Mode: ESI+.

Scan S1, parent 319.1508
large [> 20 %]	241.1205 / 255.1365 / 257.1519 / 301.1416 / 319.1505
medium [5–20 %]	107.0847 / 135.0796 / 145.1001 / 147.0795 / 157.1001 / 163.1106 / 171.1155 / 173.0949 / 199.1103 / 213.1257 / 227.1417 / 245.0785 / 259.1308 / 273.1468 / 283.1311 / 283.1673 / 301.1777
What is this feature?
C18H23O5+; most likely C18H22O5 as [M+H]+. No structure assigned. Confidence 0.87. RT = 6.8 min.
Assigned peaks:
  107.0847 = C8H11+
  135.0796 = C9H11O+
  145.1001 = C11H13+
  147.0795 = C10H11O+
  157.1001 = C12H13+
  163.1106 = C11H15O+
  171.1155 = C13H15+
  173.0949 = C12H13O+
  199.1103 = C14H15O+
  213.1257 = C15H17O+
  227.1417 = C16H19O+ loss of C2H4O4
  241.1205 = C16H17O2+ loss of C2H6O3
  245.0785 = C14H13O4+ loss of C4H10O
  255.1365 = C17H19O2+ loss of CH2O2 + H2O
  257.1519 = C17H21O2+ loss of CH2O3
  259.1308 = C16H19O3+ loss of C2H4O2
  273.1468 = C17H21O3+ loss of CH2O2
  283.1311 = C18H19O3+ loss of 2 H2O
  301.1416 = C18H21O4+ loss of H2O
  319.1505 = C18H23O5+ precursor

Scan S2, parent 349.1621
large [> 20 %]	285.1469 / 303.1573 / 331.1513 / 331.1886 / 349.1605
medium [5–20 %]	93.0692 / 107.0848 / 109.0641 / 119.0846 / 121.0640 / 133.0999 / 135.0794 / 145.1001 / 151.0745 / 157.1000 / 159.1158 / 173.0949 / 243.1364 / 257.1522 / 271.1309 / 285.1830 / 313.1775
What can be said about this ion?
C19H25O6+; most likely C19H24O6 as [M+H]+. No structure assigned. Confidence 0.86. RT = 6.9 min.
Assigned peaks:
  93.0692 = C7H9+
  107.0848 = C8H11+
  109.0641 = C7H9O+
  119.0846 = C9H11+
  121.0640 = C8H9O+
  133.0999 = C10H13+
  135.0794 = C9H11O+
  145.1001 = C11H13+
  151.0745 = C9H11O2+
  157.1000 = C12H13+
  159.1158 = C12H15+
  173.0949 = C12H13O+
  243.1364 = C16H19O2+
  257.1522 = C17H21O2+ loss of C2H4O4
  271.1309 = C17H19O3+ loss of C2H6O3
  285.1469 = C18H21O3+ loss of CH2O2 + H2O
  303.1573 = C18H23O4+ loss of CH2O2
  331.1513 = C19H23O5+ loss of H2O
  349.1605 = C19H25O6+ precursor

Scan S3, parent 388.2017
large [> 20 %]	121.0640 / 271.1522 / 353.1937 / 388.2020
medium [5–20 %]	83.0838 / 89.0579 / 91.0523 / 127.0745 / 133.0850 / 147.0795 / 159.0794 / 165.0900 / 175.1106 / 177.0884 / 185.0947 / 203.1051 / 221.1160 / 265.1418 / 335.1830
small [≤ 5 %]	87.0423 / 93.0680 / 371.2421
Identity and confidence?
Small ions: 165.0900 C10H13O2+, 133.0850 C6H13O3+, 127.0745 C7H11O2+, 121.0640 C8H9O+. No confident formula. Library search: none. RT = 6.9 min

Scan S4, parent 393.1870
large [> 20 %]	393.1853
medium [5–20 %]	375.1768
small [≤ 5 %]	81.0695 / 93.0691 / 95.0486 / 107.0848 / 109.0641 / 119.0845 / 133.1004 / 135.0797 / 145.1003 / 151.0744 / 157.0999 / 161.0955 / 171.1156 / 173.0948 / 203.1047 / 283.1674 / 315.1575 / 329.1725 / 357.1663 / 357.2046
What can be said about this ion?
Precursor loses H2O to 375.1768, 2 H2O to 357.1663, CH2O2 + H2O to 329.1725. Ranked ion formulas (unconfirmed): C21H29O7+ (score 0.79, explains 96%). Top candidate: [M+H]+ of C21H28O7. Assuming C21H29O7+: main product ions: 375.1768 C21H27O6+, 357.1663 C21H25O5+, 329.1725 C20H25O4+, 315.1575 C19H23O4+, 283.1674 C19H23O2+, 203.1047 C13H15O2+, 173.0948 C12H13O+, 171.1156 C13H15+, 161.0955 C11H13O+, 157.0999 C12H13+, 151.0744 C9H11O2+, 145.1003 C11H13+, 135.0797 C9H11O+, 133.1004 C10H13+, 119.0845 C9H11+, 109.0641 C7H9O+, 107.0848 C8H11+, 95.0486 C6H7O+, 93.0691 C7H9+, 81.0695 C6H9+. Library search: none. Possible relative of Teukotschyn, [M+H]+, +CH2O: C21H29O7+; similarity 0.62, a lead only. RT = 6.9 min

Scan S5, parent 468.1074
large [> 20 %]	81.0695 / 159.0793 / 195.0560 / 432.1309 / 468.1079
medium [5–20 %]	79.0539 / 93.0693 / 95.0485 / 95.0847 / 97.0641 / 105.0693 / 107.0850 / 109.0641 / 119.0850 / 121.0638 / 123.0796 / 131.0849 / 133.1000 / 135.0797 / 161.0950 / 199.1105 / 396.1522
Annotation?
Precursor loses HCl to 432.1309. Small ions: 135.0797 C9H11O+, 133.1000 C10H13+, 131.0849 C10H11+, 123.0796 C8H11O+, 121.0638 C8H9O+, 119.0850 C9H11+, 109.0641 C7H9O+, 107.0850 C8H11+, 105.0693 C8H9+, 97.0641 C6H9O+, 95.0847 C7H11+, 95.0485 C6H7O+, 93.0693 C7H9+, 81.0695 C6H9+, 79.0539 C6H7+. Ranked ion formulas (unconfirmed): C27H19ClN3O3+ (score 0.22, explains 95%). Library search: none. RT = 7.0 min

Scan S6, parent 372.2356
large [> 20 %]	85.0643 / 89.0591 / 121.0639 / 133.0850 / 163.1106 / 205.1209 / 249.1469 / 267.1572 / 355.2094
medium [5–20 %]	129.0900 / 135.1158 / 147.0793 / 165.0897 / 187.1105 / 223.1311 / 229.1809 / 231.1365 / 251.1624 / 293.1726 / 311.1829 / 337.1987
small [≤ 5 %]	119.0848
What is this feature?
C19H34NO6+; most likely C19H30O6 as [M+NH4]+. No structure assigned. Confidence 0.70. RT = 7.0 min.
Assigned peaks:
  85.0643 = C5H9O+
  89.0591 = C4H9O2+
  119.0848 = C9H11+
  121.0639 = C8H9O+
  129.0900 = C7H13O2+
  133.0850 = C6H13O3+
  135.1158 = C10H15+
  147.0793 = C10H11O+
  163.1106 = C11H15O+
  165.0897 = C10H13O2+
  187.1105 = C13H15O+
  223.1311 = C13H19O3+
  251.1624 = C15H23O3+
  267.1572 = C15H23O4+
  293.1726 = C17H25O4+ loss of C2H9NO2
  311.1829 = C17H27O5+ loss of C2H7NO
  337.1987 = C19H29O5+ loss of H2O + NH3
  355.2094 = C19H31O6+ loss of NH3

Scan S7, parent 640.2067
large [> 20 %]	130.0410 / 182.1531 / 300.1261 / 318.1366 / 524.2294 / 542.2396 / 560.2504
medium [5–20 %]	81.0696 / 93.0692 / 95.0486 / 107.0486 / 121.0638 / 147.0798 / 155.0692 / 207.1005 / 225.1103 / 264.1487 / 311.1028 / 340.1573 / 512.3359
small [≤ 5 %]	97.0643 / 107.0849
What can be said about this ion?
Precursor loses SO3 to 560.2504. Small ions: 155.0692 C8H11O3+, 121.0638 C8H9O+, 107.0486 C7H7O+, 95.0486 C6H7O+, 93.0692 C7H9+, 81.0696 C6H9+. Ranked ion formulas (unconfirmed): C20H45NNaO16P2+ (score 0.10, explains 95%). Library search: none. RT = 7.2 min

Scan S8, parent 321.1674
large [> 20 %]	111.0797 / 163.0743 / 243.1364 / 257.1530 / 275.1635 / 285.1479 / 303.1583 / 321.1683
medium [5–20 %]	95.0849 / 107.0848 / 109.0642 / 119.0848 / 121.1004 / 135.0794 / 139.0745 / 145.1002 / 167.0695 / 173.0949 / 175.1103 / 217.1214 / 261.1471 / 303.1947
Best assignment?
The ion is C18H25O5+. Confidence 0.99. RT = 7.3 min.
Assigned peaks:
  95.0849 = C7H11+
  107.0848 = C8H11+
  109.0642 = C7H9O+
  111.0797 = C7H11O+
  119.0848 = C9H11+
  121.1004 = C9H13+
  135.0794 = C9H11O+
  139.0745 = C8H11O2+
  145.1002 = C11H13+
  163.0743 = C10H11O2+
  167.0695 = C9H11O3+
  173.0949 = C12H13O+
  175.1103 = C12H15O+
  217.1214 = C14H17O2+
  243.1364 = C16H19O2+ loss of C2H6O3
  261.1471 = C16H21O3+ loss of C2H4O2
  321.1683 = C18H25O5+ precursor

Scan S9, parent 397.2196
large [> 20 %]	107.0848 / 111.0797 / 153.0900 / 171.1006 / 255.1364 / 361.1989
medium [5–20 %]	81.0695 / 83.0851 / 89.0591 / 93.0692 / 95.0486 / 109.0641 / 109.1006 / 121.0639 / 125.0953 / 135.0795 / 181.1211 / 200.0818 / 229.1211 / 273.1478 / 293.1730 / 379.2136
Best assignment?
Tentative composition C21H33O7+. This ion alone may not settle the call. Confidence 0.79. RT = 7.4 min.
Assigned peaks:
  81.0695 = C6H9+
  83.0851 = C6H11+
  89.0591 = C4H9O2+
  93.0692 = C7H9+
  95.0486 = C6H7O+
  107.0848 = C8H11+
  109.0641 = C7H9O+
  109.1006 = C8H13+
  111.0797 = C7H11O+
  121.0639 = C8H9O+
  125.0953 = C8H13O+
  135.0795 = C9H11O+
  153.0900 = C9H13O2+
  171.1006 = C9H15O3+
  181.1211 = C11H17O2+
  200.0818 = C13H12O2+•
  293.1730 = C17H25O4+
  361.1989 = C21H29O5+ loss of 2 H2O

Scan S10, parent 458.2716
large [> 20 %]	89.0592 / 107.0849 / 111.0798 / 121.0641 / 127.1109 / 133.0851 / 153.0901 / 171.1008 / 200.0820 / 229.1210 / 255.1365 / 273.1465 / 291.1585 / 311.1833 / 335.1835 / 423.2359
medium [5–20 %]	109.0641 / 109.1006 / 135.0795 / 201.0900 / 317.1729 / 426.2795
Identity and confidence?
C23H40NO8+; most likely C23H36O8 as [M+NH4]+. No structure assigned. Confidence 0.82. RT = 7.5 min.
Assigned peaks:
  89.0592 = C4H9O2+
  107.0849 = C8H11+
  109.0641 = C7H9O+
  109.1006 = C8H13+
  111.0798 = C7H11O+
  121.0641 = C8H9O+
  127.1109 = C8H15O+
  133.0851 = C6H13O3+
  135.0795 = C9H11O+
  153.0901 = C9H13O2+
  171.1008 = C9H15O3+
  200.0820 = C13H12O2+•
  201.0900 = C13H13O2+
  229.1210 = C15H17O2+
  311.1833 = C17H27O5+
  423.2359 = C23H35O7+ loss of H2O + NH3

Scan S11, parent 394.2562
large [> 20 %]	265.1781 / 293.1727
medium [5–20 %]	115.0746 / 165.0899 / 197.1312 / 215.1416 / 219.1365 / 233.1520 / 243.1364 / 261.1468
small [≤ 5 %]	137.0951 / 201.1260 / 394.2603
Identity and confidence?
The ion is C22H36NO5+. A better scan would help confirm this. Confidence 0.94. RT = 7.6 min.
Assigned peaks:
  115.0746 = C6H11O2+
  137.0951 = C9H13O+
  165.0899 = C10H13O2+
  197.1312 = C15H17+
  201.1260 = C14H17O+
  215.1416 = C15H19O+
  219.1365 = C14H19O2+
  233.1520 = C15H21O2+
  261.1468 = C16H21O3+
  265.1781 = C16H25O3+
  293.1727 = C17H25O4+
  394.2603 = C22H36NO5+ precursor

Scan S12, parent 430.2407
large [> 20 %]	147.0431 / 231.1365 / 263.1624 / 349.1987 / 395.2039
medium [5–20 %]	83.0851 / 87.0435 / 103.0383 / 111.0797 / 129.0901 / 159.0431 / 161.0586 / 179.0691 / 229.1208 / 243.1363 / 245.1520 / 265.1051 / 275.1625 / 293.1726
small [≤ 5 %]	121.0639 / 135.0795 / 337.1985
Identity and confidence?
C21H36NO8+; most likely C21H32O8 as [M+NH4]+. No structure assigned. Confidence 0.79. RT = 7.6 min.
Assigned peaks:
  83.0851 = C6H11+
  87.0435 = C4H7O2+
  103.0383 = C4H7O3+
  111.0797 = C7H11O+
  129.0901 = C7H13O2+
  147.0431 = C9H7O2+
  159.0431 = C10H7O2+
  161.0586 = C10H9O2+
  179.0691 = C10H11O3+
  229.1208 = C15H17O2+
  231.1365 = C15H19O2+
  263.1624 = C16H23O3+
  293.1726 = C17H25O4+
  337.1985 = C19H29O5+ loss of C2H7NO3
  349.1987 = C20H29O5+ loss of CH7NO3
  395.2039 = C21H31O7+ loss of H2O + NH3

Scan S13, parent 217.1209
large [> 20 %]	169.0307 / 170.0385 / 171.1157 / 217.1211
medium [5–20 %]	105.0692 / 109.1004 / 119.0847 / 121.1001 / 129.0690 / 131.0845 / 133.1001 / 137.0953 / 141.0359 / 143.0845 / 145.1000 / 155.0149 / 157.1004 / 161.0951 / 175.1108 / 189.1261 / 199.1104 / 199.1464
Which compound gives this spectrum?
The ion is C14H17O2+. RT = 7.7 min

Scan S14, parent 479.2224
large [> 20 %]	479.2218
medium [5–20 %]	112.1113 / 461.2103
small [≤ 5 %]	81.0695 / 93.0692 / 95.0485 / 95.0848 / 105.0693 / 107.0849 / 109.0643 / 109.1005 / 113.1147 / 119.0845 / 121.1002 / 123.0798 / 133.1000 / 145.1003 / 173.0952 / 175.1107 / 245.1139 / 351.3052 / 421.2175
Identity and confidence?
Small ions: 145.1003 C11H13+, 133.1000 C10H13+, 123.0798 C8H11O+, 121.1002 C9H13+, 119.0845 C9H11+, 112.1113 C7H14N+, 109.1005 C8H13+, 109.0643 C7H9O+, 107.0849 C8H11+, 105.0693 C8H9+, 95.0848 C7H11+, 95.0485 C6H7O+, 93.0692 C7H9+, 81.0695 C6H9+. No confident formula. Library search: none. RT = 7.7 min

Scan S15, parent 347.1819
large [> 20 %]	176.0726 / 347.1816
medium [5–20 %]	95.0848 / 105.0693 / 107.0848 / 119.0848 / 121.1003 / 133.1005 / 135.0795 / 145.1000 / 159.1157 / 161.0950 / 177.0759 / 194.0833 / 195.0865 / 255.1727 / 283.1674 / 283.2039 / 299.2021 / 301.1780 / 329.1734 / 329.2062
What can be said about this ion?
Tentative composition C20H27O5+. Confidence 0.88. RT = 7.9 min.
Assigned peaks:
  95.0848 = C7H11+
  105.0693 = C8H9+
  107.0848 = C8H11+
  119.0848 = C9H11+
  121.1003 = C9H13+
  133.1005 = C10H13+
  135.0795 = C9H11O+
  145.1000 = C11H13+
  159.1157 = C12H15+
  161.0950 = C11H13O+
  255.1727 = C18H23O+ loss of C2H4O4
  283.1674 = C19H23O2+ loss of CH2O2 + H2O
  301.1780 = C19H25O3+ loss of CH2O2
  329.1734 = C20H25O4+ loss of H2O
  347.1816 = C20H27O5+ precursor

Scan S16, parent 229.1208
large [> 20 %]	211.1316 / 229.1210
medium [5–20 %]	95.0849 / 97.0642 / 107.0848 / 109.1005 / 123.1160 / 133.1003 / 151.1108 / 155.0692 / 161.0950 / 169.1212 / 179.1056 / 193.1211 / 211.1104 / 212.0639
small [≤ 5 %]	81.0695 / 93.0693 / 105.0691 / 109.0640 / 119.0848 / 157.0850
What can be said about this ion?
The ion is C15H17O2+. RT = 8.0 min

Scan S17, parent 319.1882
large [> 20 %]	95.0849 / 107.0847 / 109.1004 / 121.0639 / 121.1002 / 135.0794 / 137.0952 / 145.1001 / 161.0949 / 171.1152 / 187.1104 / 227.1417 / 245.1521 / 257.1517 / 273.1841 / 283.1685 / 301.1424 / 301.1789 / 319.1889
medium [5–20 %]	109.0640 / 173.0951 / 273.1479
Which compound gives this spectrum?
The ion is C19H27O4+. Confidence 0.98. RT = 8.0 min.
Assigned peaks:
  95.0849 = C7H11+
  107.0847 = C8H11+
  109.0640 = C7H9O+
  109.1004 = C8H13+
  121.0639 = C8H9O+
  121.1002 = C9H13+
  135.0794 = C9H11O+
  137.0952 = C9H13O+
  145.1001 = C11H13+
  161.0949 = C11H13O+
  171.1152 = C13H15+
  173.0951 = C12H13O+
  187.1104 = C13H15O+
  227.1417 = C16H19O+ loss of C3H8O3
  245.1521 = C16H21O2+ loss of C3H6O2
  257.1517 = C17H21O2+ loss of C2H6O2
  273.1841 = C18H25O2+ loss of CH2O2
  319.1889 = C19H27O4+ precursor

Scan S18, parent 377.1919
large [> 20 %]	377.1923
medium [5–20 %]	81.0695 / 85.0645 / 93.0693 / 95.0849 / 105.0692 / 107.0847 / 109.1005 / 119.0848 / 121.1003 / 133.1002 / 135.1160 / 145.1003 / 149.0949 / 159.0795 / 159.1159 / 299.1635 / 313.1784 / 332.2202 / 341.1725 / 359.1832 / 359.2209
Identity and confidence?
C21H29O6+; most likely C21H28O6 as [M+H]+. No structure assigned. Confidence 0.84. RT = 8.0 min.
Assigned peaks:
  81.0695 = C6H9+
  85.0645 = C5H9O+
  93.0693 = C7H9+
  95.0849 = C7H11+
  105.0692 = C8H9+
  107.0847 = C8H11+
  109.1005 = C8H13+
  119.0848 = C9H11+
  121.1003 = C9H13+
  133.1002 = C10H13+
  135.1160 = C10H15+
  145.1003 = C11H13+
  149.0949 = C10H13O+
  159.0795 = C11H11O+
  159.1159 = C12H15+
  313.1784 = C20H25O3+ loss of CH2O2 + H2O
  341.1725 = C21H25O4+ loss of 2 H2O
  359.1832 = C21H27O5+ loss of H2O
  377.1923 = C21H29O6+ precursor

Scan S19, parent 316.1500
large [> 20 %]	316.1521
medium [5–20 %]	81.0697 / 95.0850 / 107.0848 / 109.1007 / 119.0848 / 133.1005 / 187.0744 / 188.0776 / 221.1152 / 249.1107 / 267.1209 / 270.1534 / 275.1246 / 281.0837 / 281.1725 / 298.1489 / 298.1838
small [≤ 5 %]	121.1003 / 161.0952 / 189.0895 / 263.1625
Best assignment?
Small ions: 133.1005 C10H13+, 121.1003 C9H13+, 119.0848 C9H11+, 109.1007 C8H13+, 107.0848 C8H11+, 95.0850 C7H11+, 81.0697 C6H9+. No confident formula. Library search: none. RT = 8.1 min

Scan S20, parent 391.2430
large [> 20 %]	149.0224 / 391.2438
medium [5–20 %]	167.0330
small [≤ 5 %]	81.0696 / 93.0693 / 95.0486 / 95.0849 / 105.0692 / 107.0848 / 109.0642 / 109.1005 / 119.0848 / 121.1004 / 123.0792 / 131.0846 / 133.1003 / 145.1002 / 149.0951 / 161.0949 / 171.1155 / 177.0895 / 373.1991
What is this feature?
Tentative composition C21H36NaO5+. Confidence 0.58. RT = 8.1 min.
Assigned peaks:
  81.0696 = C6H9+
  93.0693 = C7H9+
  95.0486 = C6H7O+
  95.0849 = C7H11+
  105.0692 = C8H9+
  107.0848 = C8H11+
  109.0642 = C7H9O+
  109.1005 = C8H13+
  121.1004 = C9H13+
  131.0846 = C10H11+
  133.1003 = C10H13+
  149.0224 = C8H5O3+
  149.0951 = C10H13O+
  161.0949 = C11H13O+
  167.0330 = C8H7O4+
  391.2438 = C21H36NaO5+ precursor

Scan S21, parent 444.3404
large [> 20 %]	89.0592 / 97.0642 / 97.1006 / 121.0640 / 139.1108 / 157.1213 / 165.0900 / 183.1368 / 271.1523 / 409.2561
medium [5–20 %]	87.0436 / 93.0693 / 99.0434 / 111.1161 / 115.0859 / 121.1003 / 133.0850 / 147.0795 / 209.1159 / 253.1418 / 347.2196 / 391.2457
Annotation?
Small ions: 165.0900 C10H13O2+, 157.1213 C9H17O2+, 139.1108 C9H15O+, 133.0850 C6H13O3+, 121.1003 C9H13+, 121.0640 C8H9O+, 115.0859 C5H11N2O+, 111.1161 C8H15+, 99.0434 C5H7O2+, 97.1006 C7H13+, 97.0642 C6H9O+, 93.0693 C7H9+, 89.0592 C4H9O2+, 87.0436 C4H7O2+. No confident formula. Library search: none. RT = 8.3 min

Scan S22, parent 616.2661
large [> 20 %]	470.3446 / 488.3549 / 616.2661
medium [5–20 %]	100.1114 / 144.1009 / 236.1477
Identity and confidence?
Small ions: 144.1009 C7H14NO2+, 100.1114 C6H14N+. No confident formula. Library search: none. RT = 8.5 min

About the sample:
Source given for the study: environmental samples
Mass spectrometer: Q Exactive
Study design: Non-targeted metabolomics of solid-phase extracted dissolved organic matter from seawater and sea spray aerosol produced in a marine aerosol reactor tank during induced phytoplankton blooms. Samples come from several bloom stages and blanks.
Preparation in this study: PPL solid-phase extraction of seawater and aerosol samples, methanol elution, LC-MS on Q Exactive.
Sample: material: seawater dissolved organic matter; time: bloom 3; extract: PPL solid-phase extraction, methanol elution
Study: IIN - MART2018 Sea Spray Aerosol
